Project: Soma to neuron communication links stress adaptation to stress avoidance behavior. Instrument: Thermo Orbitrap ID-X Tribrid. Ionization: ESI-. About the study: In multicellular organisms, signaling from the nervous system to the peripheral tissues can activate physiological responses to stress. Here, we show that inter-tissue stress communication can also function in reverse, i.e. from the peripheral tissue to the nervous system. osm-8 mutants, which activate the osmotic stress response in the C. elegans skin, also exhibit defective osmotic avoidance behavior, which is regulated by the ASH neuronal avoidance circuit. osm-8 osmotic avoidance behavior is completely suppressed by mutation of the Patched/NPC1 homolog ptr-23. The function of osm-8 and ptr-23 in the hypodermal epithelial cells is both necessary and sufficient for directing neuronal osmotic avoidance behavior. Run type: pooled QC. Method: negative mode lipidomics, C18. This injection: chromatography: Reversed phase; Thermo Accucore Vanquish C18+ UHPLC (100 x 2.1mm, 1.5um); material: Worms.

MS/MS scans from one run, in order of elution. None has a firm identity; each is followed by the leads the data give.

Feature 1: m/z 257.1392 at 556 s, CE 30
m=57.0345 i=27 [C3H5O-]
m=87.0088 i=55 [C3H3O3- (loss of C10H18O2)]
m=119.9719 i=24
m=153.0918 i=39 [C9H13O2- (loss of C4H8O3)]
m=183.1588 i=22
m=239.0924 i=27
m=257.1391 i=100 [C13H21O5- precursor]
Call: Ion formula probably C13H21O5-. The spectrum may be mixed.

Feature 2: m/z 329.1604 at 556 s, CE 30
m=59.0138 i=100 [C2H3O2-]
m=80.0897 i=15
m=87.0089 i=27 [C3H3O3-]
m=329.1619 i=56 [C16H25O7- precursor]
Call: Ion formula probably C16H25O7-. The spectrum may be mixed.

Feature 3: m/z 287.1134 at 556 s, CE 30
m=59.0138 i=100 [C2H3O2-]
m=81.0402 i=5
m=87.0089 i=6 [C3H3O3-]
m=99.0450 i=6 [C5H7O2- (loss of C8H12O5)]
m=129.0565 i=5 [C6H9O3- (loss of C7H10O4)]
m=203.9739 i=9
m=227.9754 i=12
m=287.1151 i=12 [C13H19O7- precursor]
Call: Ion formula probably C13H19O7-. The spectrum may be mixed.

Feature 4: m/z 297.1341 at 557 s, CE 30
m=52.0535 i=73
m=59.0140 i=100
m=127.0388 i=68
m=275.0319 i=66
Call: Ion formula probably C15H21O6-. The spectrum may be mixed.

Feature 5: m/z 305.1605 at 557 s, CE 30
m=59.0139 i=100 [C2H3O2-]
m=97.0653 i=23 [C6H9O-]
m=113.0607 i=21 [C6H9O2- (loss of C8H16O5)]
m=141.0177 i=22
Call: Composition C14H25O7-; not identified further. This scan alone may not settle the call. The spectrum may be mixed.

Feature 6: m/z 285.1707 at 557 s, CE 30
m=59.0139 i=100 [C2H3O2-]
m=87.0087 i=51 [C3H3O3- (loss of C12H22O2)]
m=182.0171 i=26
m=227.2449 i=25
m=267.1964 i=33
m=285.1701 i=50 [C15H25O5- precursor]
Call: Ion formula probably C15H25O5-. The spectrum may be mixed.

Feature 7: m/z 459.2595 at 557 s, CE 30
m=57.0345 i=25 [C3H5O-]
m=59.0138 i=100 [C2H3O2-]
m=113.0611 i=25 [C6H9O2-]
Call: Ion formula probably C23H39O9-. The spectrum may be mixed.

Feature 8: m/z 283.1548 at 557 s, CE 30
m=83.0503 i=100 [C5H7O-]
m=99.0452 i=81 [C5H7O2- (loss of C10H16O3)]
m=239.1661 i=80 [C14H23O3- (loss of CO2)]
m=239.1987 i=63
m=257.7375 i=64
m=265.1827 i=81
m=283.1567 i=80 [C15H23O5- precursor]
Call: Composition C15H23O5-; not identified further. This scan alone may not settle the call. The spectrum may be mixed.

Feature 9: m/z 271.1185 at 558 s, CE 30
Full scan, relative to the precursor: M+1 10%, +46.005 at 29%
m=57.0346 i=23 [C3H5O-]
m=59.8945 i=16
m=87.0087 i=37 [C3H3O3- (loss of C10H16O3)]
m=112.0335 i=19
m=113.0607 i=16 [C6H9O2- (loss of C7H10O4)]
m=226.1912 i=17
m=227.1281 i=30 [C12H19O4- (loss of CO2)]
m=271.1202 i=100 [C13H19O6- precursor]
Call: Ion formula probably C13H19O6-. This scan alone may not settle the call.

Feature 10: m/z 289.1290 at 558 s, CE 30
m=57.0347 i=11 [C3H5O-]
m=59.0139 i=100 [C2H3O2-]
m=87.0089 i=12 [C3H3O3-]
m=113.0607 i=9 [C6H9O2- (loss of C7H12O5)]
m=289.1299 i=14 [C13H21O7- precursor]
Call: Ion formula probably C13H21O7-. The spectrum may be mixed.

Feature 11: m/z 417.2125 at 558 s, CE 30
m=59.0138 i=100 [C2H3O2-]
m=77.0398 i=8 [C6H5-]
m=206.8943 i=8
m=366.6529 i=10
Call: Ion formula probably C20H33O9-. The spectrum may be mixed.

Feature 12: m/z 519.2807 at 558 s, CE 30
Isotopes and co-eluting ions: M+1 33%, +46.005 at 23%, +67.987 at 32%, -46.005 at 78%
m=59.0138 i=100 [C2H3O2-]
m=87.0089 i=39 [C3H3O3-]
m=97.0657 i=48 [C6H9O-]
m=100.0964 i=29
m=113.0605 i=34 [C6H9O2-]
m=155.9745 i=29
m=350.2342 i=33
Call: Ion formula probably C25H43O11-. Another ion of the same compound would help confirm this.

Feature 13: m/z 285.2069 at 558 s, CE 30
m=59.0137 i=56 [C2H3O2-]
m=65.0697 i=14
m=87.0091 i=19 [C3H3O3- (loss of C13H26O)]
m=180.8717 i=15
m=186.9938 i=20
m=269.8613 i=16
m=285.2078 i=100 [C16H29O4- precursor]
Call: Ion formula probably C16H29O4-. The spectrum may be mixed.

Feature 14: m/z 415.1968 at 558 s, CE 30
m=54.9099 i=20
m=59.0137 i=100 [C2H3O2-]
m=70.9690 i=19
m=87.0088 i=26 [C3H3O3-]
Call: Ion formula probably C20H31O9-. The spectrum may be mixed.

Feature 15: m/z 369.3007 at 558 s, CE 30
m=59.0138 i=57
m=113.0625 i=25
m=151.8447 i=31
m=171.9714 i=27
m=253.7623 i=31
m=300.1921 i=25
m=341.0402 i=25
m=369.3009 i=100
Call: Ion formula probably C22H41O4-. Some main peaks are unassigned, so the spectrum may be mixed. The spectrum may be mixed.

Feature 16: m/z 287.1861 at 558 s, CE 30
m=57.0344 i=4
m=59.0138 i=100 [C2H3O2-]
m=87.0091 i=5 [C3H3O3-]
m=99.0454 i=4
m=168.9605 i=3
m=185.1184 i=3
m=185.9628 i=6
m=203.9735 i=9
m=227.9741 i=15
m=227.9990 i=4
m=228.9803 i=4
Call: Composition C15H27O5-; not identified further. This scan alone may not settle the call. The spectrum may be mixed.

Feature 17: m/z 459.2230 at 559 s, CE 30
m=59.0139 i=100 [C2H3O2-]
m=230.8409 i=20
m=360.3057 i=24
Call: Ion formula probably C22H35O10-. This scan alone may not settle the call. The spectrum may be mixed.

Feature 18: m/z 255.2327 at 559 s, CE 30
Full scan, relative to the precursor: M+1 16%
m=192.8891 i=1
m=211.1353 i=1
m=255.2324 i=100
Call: Ion formula probably C16H31O2-. This scan alone may not settle the call.

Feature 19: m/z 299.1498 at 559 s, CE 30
m=59.0140 i=44 [C2H3O2-]
m=87.0089 i=49 [C3H3O3-]
m=191.9850 i=25
m=217.0027 i=25
m=299.1499 i=100 [C15H23O6- precursor]
Call: Ion formula probably C15H23O6-. The spectrum may be mixed.
